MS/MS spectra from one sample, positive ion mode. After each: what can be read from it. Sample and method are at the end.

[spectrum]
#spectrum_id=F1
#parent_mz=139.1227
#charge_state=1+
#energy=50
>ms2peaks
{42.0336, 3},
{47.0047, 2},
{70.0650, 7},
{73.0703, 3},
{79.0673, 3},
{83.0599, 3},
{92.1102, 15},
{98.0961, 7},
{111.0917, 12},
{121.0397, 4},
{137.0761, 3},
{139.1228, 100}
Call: The ion is C8H15N2+. RT 7.1 min.
Fragment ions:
- 139.1228 C8H15N2+ precursor
- 111.0917 C6H11N2+
- 98.0961 C6H12N+
- 83.0599 C4H7N2+
- 70.0650 C4H8N+
- 42.0336 C2H4N+

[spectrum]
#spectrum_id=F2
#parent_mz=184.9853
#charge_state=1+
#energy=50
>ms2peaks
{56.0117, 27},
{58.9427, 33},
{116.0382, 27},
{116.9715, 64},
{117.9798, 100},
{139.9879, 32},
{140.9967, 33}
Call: Reads as inorganic or metal-containing ion. RT 7.2 min.

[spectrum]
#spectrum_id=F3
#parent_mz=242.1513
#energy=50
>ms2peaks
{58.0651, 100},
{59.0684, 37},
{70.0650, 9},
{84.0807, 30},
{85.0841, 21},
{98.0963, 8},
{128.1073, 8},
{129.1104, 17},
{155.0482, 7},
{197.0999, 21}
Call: By mass alone: 128.1073 C7H14NO+, 98.0963 C6H12N+, 84.0807 C5H10N+, 70.0650 C4H8N+, 58.0651 C3H8N+. Often a marker: 84.0807 (lysine or pipecolate immonium); isomers are possible. No formula scored well. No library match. The spectrum may be mixed. RT 7.2 min.

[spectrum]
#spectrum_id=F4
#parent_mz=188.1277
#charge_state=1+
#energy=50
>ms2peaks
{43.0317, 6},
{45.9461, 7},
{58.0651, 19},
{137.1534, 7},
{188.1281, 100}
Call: Likely formula C9H17NO3 ([M+H]+, ion C9H18NO3+). RT 7.2 min.

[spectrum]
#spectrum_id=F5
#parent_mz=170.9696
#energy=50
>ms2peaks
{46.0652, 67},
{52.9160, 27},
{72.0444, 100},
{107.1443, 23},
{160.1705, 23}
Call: No formula scored well. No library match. The spectrum may be mixed. RT 7.2 min.

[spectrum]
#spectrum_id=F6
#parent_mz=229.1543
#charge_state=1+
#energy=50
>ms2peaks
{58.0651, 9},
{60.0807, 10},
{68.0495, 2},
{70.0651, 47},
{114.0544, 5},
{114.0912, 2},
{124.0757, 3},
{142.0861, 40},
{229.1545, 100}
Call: [M]+ of C11H21N2O3, probably Tmap, CC(C(=O)N1CCCC1C(=O)[O-])[N+](C)(C)C. Likely class: Carboxylic acids and derivatives. RT 7.2 min.
Chance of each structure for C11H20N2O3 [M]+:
- Tmap, CC(C(=O)N1CCCC1C(=O)[O-])[N+](C)(C)C (70%)
- something else (30%)
Fragment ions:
- 229.1545 C11H21N2O3+ precursor
- 142.0861 C7H12NO2+
- 124.0757 C7H10NO+
- 114.0912 C6H12NO+
- 114.0544 C5H8NO2+
- 70.0651 C4H8N+ pyrrolinium (proline/pyrrolidine immonium)
- 68.0495 C4H6N+
- 60.0807 C3H10N+ protonated trimethylamine
- 58.0651 C3H8N+

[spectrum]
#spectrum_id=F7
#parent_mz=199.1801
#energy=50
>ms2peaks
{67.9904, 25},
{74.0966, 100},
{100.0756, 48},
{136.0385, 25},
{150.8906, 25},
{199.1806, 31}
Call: Likely formula C11H22N2O ([M+H]+, ion C11H23N2O+). Likely class: Organic carbonic acids and derivatives. RT 7.1 min.
Chance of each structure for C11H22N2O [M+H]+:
- 3-cyclohexyl-1,1-diethylurea, CCN(CC)C(=O)NC1CCCCC1 (37%)
- something else (63%)
Fragment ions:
- 199.1806 C11H23N2O+ precursor
- 100.0756 C5H10NO+
- 74.0966 C4H12N+

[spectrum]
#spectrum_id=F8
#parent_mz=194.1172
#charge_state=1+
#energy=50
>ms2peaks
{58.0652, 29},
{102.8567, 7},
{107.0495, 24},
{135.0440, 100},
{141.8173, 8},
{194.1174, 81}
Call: Losses from the precursor: C3H9N to 135.0440. By mass alone: 107.0495 C7H7O+, 58.0652 C3H8N+. No formula scored well. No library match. RT 7.1 min.

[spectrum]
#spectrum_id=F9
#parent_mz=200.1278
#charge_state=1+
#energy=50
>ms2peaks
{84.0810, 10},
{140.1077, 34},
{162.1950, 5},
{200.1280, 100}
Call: The ion is C10H18NO3+. A better scan would help confirm this. RT 7.2 min.
Fragment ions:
- 200.1280 C10H18NO3+ precursor
- 140.1077 C8H14NO+
- 84.0810 C5H10N+

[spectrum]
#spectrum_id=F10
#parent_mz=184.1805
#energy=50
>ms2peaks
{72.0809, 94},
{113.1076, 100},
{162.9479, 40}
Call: Likely formula C10H21N3 ([M+H]+, ion C10H22N3+). RT 7.1 min.
Fragment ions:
- 113.1076 C6H13N2+
- 72.0809 C4H10N+

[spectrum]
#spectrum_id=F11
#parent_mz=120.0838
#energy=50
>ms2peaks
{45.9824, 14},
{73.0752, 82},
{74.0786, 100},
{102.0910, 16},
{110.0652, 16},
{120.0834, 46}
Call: Losses from the precursor: CH2O2 to 74.0786. No formula scored well. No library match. RT 7.2 min.

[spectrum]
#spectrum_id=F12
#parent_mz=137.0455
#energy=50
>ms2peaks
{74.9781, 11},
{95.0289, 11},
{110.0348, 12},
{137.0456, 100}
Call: Likely formula C5H4N4O ([M+H]+, ion C5H5N4O+). RT 7.2 min.

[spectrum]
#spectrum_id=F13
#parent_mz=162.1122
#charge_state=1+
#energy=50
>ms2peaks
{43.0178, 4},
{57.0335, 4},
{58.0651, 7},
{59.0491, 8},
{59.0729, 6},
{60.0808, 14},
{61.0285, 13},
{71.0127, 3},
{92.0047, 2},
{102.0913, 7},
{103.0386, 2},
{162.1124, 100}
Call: Tentatively (2-hydroxy-3-methoxy-3-oxopropyl)-trimethylazanium, COC(=O)C(O)C[N+](C)(C)C (C7H16NO3, [M]+). Likely class: Organonitrogen compounds. RT 7.1 min.
Chance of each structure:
- (2-hydroxy-3-methoxy-3-oxopropyl)-trimethylazanium, COC(=O)C(O)C[N+](C)(C)C as [M]+ (56%)
- (2-carboxy-2-methoxyethyl)-trimethylazanium, COC(C[N+](C)(C)C)C(=O)[O-] as [M]+ (19%)
- Carnitine, C[N+](C)(C)CC(O)CC(=O)O as [M]+ (5%)
- something else (20%)
Fragment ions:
- 162.1124 C7H16NO3+ precursor
- 103.0386 C4H7O3+
- 102.0913 C5H12NO+
- 71.0127 C3H3O2+
- 61.0285 C2H5O2+
- 60.0808 C3H10N+
- 59.0491 C3H7O+
- 58.0651 C3H8N+
- 57.0335 C3H5O+
- 43.0178 C2H3O+

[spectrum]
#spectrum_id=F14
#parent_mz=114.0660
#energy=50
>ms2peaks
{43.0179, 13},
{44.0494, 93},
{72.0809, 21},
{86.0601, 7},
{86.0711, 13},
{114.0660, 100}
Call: [M+H]+ of C4H7N3O, probably Creatinine, CN1CC(=O)NC1=N. Likely class: Carboxylic acids and derivatives. RT 7.2 min.
Chance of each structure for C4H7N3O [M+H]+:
- Creatinine, CN1CC(=O)NC1=N (87%)
- something else (13%)
Fragment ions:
- 114.0660 C4H8N3O+ precursor
- 86.0711 C3H8N3+
- 44.0494 C2H6N+
- 43.0179 C2H3O+

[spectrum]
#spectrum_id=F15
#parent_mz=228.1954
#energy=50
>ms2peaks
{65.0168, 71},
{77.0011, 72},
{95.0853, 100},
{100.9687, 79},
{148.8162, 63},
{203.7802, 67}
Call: The ion is C13H26NO2+. The spectrum may be mixed. RT 7.1 min.

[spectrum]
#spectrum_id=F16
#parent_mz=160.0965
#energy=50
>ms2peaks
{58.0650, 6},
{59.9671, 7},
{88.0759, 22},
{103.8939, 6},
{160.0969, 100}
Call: Likely formula C7H13NO3 ([M+H]+, ion C7H14NO3+). RT 7.1 min.
Chance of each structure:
- 4-hydroxy-1,1-dimethyl-3-pyrrolidin-1-iumcarboxylic acid, C[N+]1(C)CC(O)C(C(=O)O)C1 as [M]+ (10%)
- ethyl morpholine-4-carboxylate, CCOC(=O)N1CCOCC1 as [M+H]+ (4%)
- something else (86%)
Fragment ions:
- 160.0969 C7H14NO3+ precursor
- 88.0759 C4H10NO+
- 58.0650 C3H8N+

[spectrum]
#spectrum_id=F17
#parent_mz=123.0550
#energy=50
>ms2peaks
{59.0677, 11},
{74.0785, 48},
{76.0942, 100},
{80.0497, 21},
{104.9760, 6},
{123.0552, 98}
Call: Best ion formula, uncertain: C6H7N2O+. Some main peaks are unassigned, so the spectrum may be mixed. The spectrum may be mixed. RT 7.1 min.

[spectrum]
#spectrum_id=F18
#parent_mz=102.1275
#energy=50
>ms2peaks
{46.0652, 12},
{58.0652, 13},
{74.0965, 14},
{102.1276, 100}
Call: [M+H]+ of C6H15N, probably Triethylamine, CCN(CC)CC. Likely class: Organonitrogen compounds. RT 7.1 min.
Chance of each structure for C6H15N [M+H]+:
- Triethylamine, CCN(CC)CC (71%)
- something else (29%)
Fragment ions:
- 102.1276 C6H16N+ precursor
- 74.0965 C4H12N+
- 58.0652 C3H8N+
- 46.0652 C2H8N+

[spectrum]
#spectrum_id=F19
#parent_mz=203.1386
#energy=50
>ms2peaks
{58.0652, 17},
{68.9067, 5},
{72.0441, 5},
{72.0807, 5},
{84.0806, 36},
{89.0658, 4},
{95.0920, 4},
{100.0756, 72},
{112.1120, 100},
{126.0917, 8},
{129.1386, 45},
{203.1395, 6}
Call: Tentatively N-Acetylisoputreanine, CC(=O)NCCCNCCCC(=O)O (C9H18N2O3, [M+H]+). Likely class: Carboxylic acids and derivatives. The spectrum may be mixed. RT 7.2 min.
Chance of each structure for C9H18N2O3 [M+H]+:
- N-Acetylisoputreanine, CC(=O)NCCCNCCCC(=O)O (57%)
- something else (43%)
Fragment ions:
- 203.1395 C9H19N2O3+ precursor
- 129.1386 C7H17N2+
- 126.0917 C7H12NO+
- 112.1120 C7H14N+
- 100.0756 C5H10NO+
- 84.0806 C5H10N+
- 72.0807 C4H10N+
- 72.0441 C3H6NO+
- 58.0652 C3H8N+

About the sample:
Organism or sample type: Homo sapiens (uninfected)
MS platform: Thermo Orbitrap Exploris 240
Time: 8 h
Health: uninfected
Dose: 41 µM
Material: red blood cells
Sample: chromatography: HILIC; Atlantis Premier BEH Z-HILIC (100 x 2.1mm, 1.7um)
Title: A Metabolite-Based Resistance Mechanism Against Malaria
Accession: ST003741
